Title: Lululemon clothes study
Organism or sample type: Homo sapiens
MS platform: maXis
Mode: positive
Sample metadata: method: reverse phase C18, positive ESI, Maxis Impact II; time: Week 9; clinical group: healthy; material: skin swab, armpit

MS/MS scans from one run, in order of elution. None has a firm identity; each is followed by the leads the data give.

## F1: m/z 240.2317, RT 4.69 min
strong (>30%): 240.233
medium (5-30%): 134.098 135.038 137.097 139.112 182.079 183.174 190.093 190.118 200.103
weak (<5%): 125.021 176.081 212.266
Tentative composition C15H30NO+. A better scan would help confirm this.

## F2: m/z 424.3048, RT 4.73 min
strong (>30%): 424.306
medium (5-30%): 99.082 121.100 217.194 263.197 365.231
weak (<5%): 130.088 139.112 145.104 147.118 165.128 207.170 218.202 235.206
Mass differences fit C3H9N to 365.231. Low-mass fragments fit 130.088 C6H12NO2+. Formula: undetermined. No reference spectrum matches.

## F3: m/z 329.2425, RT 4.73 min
strong (>30%): 101.071 [C4H9N2O+] 129.065 [C5H9N2O2+] 130.050 [C5H8NO3+] 147.079 [C10H11O+] 189.116 312.220 [C17H30NO4+ loss of NH3] 329.242 [C17H33N2O4+ precursor]
medium (5-30%): 95.086 [C7H11+] 130.074 131.066 181.160 [C12H21O+] 200.198 309.215 310.204
Tentative composition C17H33N2O4+. (p = 0.65).
Chance of each structure for C17H32N2O4 [M+H]+: 5-amino-2-(dodecanoylamino)-5-oxopentanoic acid, CCCCCCCCCCCC(=O)NC(CCC(N)=O)C(=O)O: 0.30; not listed: 0.70

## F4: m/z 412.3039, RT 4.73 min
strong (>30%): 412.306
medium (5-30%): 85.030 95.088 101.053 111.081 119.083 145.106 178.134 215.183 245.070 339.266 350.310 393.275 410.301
Tentative composition C23H42NO5+. A better scan would help confirm this.

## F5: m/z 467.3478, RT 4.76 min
strong (>30%): 414.302 [C26H40NO3+ loss of 2 H2O + NH3] 432.310 [C26H42NO4+ loss of H2O + NH3]
medium (5-30%): 211.148 [C16H19+] 229.162 238.146 321.251 339.267 340.270 415.303 426.273 433.318 444.267 450.329 465.246
Ion C26H47N2O5+, likely [M+NH4]+ of C26H43NO5; structure open. Class: Steroids and steroid derivatives. (p = 0.89).
Chance of each structure for C26H43NO5 [M+NH4]+: glycodeoxycholic acid, CC(CCC(=O)NCC(=O)O)C1CCC2C3CCC4CC(O)CCC4(C)C3CC(O)C12C: 0.30; Glycohyodeoxycholic acid, CC(CCC(=O)NCC(=O)O)C1CCC2C3CC(O)C4CC(O)CCC4(C)C3CCC12C: 0.27; not listed: 0.43

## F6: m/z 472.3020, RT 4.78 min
strong (>30%): 472.303 [C26H43NNaO5+ precursor]
medium (5-30%): 175.149 [C13H19+] 193.122 [C12H17O2+] 202.003 212.139 227.135 249.155 299.202 [C20H27O2+] 305.146 328.224 425.216 440.741 454.263 470.342
Tentative composition C26H43NNaO5+. A better scan would help confirm this. (p = 0.76).
Chance of each structure for C26H43NO5 [M+Na]+: glycodeoxycholic acid, CC(CCC(=O)NCC(=O)O)C1CCC2C3CCC4CC(O)CCC4(C)C3CC(O)C12C: 0.17; Glycohyodeoxycholic acid, CC(CCC(=O)NCC(=O)O)C1CCC2C3CC(O)C4CC(O)CCC4(C)C3CCC12C: 0.07; not listed: 0.76

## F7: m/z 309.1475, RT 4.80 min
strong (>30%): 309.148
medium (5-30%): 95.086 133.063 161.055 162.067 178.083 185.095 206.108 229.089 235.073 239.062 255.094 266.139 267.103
Tentative composition C20H21O3+. A better scan would help confirm this.

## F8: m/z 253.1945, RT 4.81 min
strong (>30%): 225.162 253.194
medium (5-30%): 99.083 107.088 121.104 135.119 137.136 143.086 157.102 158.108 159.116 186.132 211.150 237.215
Composition C19H25+; not identified further. Another ion of the same compound would help confirm this. Much of the strong signal is not assigned to this ion.
